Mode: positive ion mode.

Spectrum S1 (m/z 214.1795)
81.0699|12 (C6H9+)
83.0490|12 (C5H7O+)
86.0964|3
91.0540|3
95.0489|14 (C6H7O+)
95.0854|17 (C7H11+)
109.1010|15 (C8H13+)
112.0754|56 (C6H10NO+)
123.1165|50 (C9H15+ loss of C3H9NO2)
131.9294|5
141.0004|37
149.9399|23
151.1480|40 (C11H19+ loss of CH5NO2)
158.0269|22
158.0963|3
179.0697|16
196.1688|27 (C12H22NO+ loss of H2O)
196.2055|100
Likely formula C12H23NO2 ([M+H]+, ion C12H24NO2+). tR 183 s.

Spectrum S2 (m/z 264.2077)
210.2211|14 (C14H28N+ loss of H3ClO)
226.2164|3
228.2317|100 (C14H30NO+ loss of HCl)
264.2089|30 (C14H31ClNO+ (precursor))
Tentative composition C14H31ClNO+. tR 206 s.

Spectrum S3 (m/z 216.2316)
83.0855|8 (C6H11+)
85.1010|1
97.1010|9 (C7H13+)
105.0698|2
111.1166|3 (C8H15+)
198.2211|60 (C13H28N+ loss of H2O)
216.2318|100 (C13H30NO+ (precursor))
Tentatively the lipid SPB 13:0;O (C13H29NO, [M+H]+). tR 214 s.

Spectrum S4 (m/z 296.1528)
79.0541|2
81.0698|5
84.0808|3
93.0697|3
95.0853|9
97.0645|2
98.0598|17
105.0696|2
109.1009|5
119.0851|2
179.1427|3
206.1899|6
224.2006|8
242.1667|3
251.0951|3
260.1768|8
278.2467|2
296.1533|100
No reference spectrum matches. No confident formula. Precursor loses HCl to 260.1768, C2H7N to 251.0951. Small ions: 119.0851 C9H11+, 109.1009 C8H13+, 105.0696 C8H9+, 98.0598 C5H8NO+, 97.0645 C6H9O+, 95.0853 C7H11+, 93.0697 C7H9+, 84.0808 C5H10N+, 81.0698 C6H9+, 79.0541 C6H7+. Commonly read as 84.0808 (lysine or pipecolate immonium), though other structures fit. tR 216 s.

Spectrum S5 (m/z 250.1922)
81.0697|4 (C6H9+)
88.0759|3
95.0854|6 (C7H11+)
109.1013|3
196.2055|30 (C13H26N+ loss of H3ClO)
214.2160|75 (C13H28NO+ loss of HCl)
232.1827|6 (C13H27ClN+ loss of H2O)
250.1933|100 (C13H29ClNO+ (precursor))
Likely formula C13H28ClNO ([M+H]+, ion C13H29ClNO+). tR 218 s.

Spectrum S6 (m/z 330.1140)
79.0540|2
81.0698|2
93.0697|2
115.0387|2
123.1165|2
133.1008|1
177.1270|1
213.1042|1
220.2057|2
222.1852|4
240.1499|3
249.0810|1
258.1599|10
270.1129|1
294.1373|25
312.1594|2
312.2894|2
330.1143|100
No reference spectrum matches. No confident formula. Precursor loses HCl to 294.1373. Small ions: 123.1165 C9H15+, 115.0387 C5H7O3+, 93.0697 C7H9+, 81.0698 C6H9+, 79.0540 C6H7+. tR 226 s.

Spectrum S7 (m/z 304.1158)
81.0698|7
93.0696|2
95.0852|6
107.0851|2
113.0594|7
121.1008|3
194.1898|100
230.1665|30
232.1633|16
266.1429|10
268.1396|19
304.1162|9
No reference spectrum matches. No confident formula. Precursor loses HCl to 268.1396. Small ions: 113.0594 C6H9O2+, 95.0852 C7H11+, 81.0698 C6H9+. tR 233 s.

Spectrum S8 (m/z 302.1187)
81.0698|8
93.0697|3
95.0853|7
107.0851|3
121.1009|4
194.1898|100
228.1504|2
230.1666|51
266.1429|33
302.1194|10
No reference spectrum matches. No confident formula. Precursor loses HCl to 266.1429. Small ions: 95.0853 C7H11+, 81.0698 C6H9+. tR 233 s.

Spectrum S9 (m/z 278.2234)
81.0699|2
95.0853|3
224.2368|23 (C15H30N+ loss of H3ClO)
242.2473|100 (C15H32NO+ loss of HCl)
250.1430|2
278.2237|10 (C15H33ClNO+ (precursor))
Likely formula C15H32ClNO ([M+H]+, ion C15H33ClNO+). tR 237 s.

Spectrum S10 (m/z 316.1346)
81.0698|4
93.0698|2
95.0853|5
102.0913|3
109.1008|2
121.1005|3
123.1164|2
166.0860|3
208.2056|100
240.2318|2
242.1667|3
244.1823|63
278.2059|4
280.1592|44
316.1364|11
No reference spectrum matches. No confident formula. Precursor loses HCl to 280.1592. Small ions: 95.0853 C7H11+. tR 246 s.

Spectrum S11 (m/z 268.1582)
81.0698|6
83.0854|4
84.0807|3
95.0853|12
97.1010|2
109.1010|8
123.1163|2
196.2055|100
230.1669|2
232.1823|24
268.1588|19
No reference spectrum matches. No confident formula. Precursor loses HCl to 232.1823. Small ions: 109.1010 C8H13+, 95.0853 C7H11+, 81.0698 C6H9+. tR 246 s.

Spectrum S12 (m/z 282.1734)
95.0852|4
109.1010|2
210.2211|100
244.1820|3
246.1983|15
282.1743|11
Tentative composition C14H30Cl2N+. Some main peaks are unassigned, so the spectrum may be mixed. tR 247 s.

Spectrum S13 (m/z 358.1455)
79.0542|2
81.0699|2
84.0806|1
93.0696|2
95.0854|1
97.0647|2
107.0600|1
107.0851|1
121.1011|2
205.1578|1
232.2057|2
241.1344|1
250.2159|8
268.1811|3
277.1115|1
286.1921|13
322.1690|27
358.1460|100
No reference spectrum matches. No confident formula. Precursor loses HCl to 322.1690. Small ions: 121.1011 C9H13+, 107.0851 C8H11+, 107.0600 C6H7N2+, 97.0647 C6H9O+, 95.0854 C7H11+, 93.0696 C7H9+, 81.0699 C6H9+, 79.0542 C6H7+. tR 251 s.

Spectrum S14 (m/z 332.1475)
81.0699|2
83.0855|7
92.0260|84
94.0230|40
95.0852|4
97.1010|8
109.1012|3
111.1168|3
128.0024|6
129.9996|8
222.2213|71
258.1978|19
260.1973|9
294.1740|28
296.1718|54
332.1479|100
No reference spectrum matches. No confident formula. Precursor loses HCl to 296.1718. Small ions: 97.1010 C7H13+, 83.0855 C6H11+. tR 258 s.

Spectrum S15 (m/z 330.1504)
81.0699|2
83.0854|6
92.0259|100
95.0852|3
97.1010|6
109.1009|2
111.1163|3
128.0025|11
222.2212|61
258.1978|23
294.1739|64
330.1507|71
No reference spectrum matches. No confident formula. Precursor loses HCl to 294.1739. Small ions: 97.1010 C7H13+, 83.0854 C6H11+. tR 259 s.

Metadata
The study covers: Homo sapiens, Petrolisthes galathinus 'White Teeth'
Instrument: Q Exactive
Study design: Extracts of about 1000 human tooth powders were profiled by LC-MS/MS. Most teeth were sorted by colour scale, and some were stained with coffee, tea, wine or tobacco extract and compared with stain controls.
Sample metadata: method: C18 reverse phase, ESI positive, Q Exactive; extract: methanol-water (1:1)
Study: phase2 1000 teeth
Accession: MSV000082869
